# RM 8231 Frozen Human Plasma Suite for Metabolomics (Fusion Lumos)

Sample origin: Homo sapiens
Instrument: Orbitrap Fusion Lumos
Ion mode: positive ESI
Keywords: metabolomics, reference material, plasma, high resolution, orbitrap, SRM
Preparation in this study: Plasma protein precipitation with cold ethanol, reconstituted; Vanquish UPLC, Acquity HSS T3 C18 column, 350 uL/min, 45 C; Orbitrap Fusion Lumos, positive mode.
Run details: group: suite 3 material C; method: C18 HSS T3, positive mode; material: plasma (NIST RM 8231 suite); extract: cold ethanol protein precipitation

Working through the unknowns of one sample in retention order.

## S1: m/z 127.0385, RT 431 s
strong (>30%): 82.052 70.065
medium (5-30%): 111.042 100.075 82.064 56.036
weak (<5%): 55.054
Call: Formula: undetermined. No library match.

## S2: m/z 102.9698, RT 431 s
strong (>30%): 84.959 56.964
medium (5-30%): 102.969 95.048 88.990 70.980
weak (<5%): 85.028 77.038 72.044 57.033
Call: Likely calcium adduct ion: CaCH3O3+. (p = 0.91)

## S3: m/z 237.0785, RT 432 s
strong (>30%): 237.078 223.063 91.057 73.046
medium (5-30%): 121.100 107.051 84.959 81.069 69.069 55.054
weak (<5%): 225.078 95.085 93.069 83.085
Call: Likely siloxane background ion. (p = 0.95)

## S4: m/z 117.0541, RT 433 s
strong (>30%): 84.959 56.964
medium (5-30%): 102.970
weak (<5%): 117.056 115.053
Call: Tentative composition C5H9O3+. The call may need more than this one scan. Much of the strong signal is not assigned to this ion.

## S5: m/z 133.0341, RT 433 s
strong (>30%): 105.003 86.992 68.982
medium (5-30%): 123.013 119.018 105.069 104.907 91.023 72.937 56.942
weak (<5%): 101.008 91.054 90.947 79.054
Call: Likely magnesium adduct ion: MgC3H9O4+. (p = 0.97)

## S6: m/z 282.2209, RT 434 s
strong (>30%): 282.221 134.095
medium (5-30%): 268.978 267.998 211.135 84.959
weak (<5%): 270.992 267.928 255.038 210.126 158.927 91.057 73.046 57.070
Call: Composition C20H28N+; not identified further.

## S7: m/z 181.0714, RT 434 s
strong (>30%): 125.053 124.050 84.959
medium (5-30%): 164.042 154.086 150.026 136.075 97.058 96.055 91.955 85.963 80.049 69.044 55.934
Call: Tentative composition C7H9N4O2+. A better scan would help confirm this. Much of the strong signal is not assigned to this ion.

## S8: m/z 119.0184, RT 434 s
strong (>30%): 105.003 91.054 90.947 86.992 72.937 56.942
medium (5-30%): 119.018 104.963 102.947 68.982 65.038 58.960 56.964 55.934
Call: Likely inorganic or metal-containing ion. (p = 0.80)
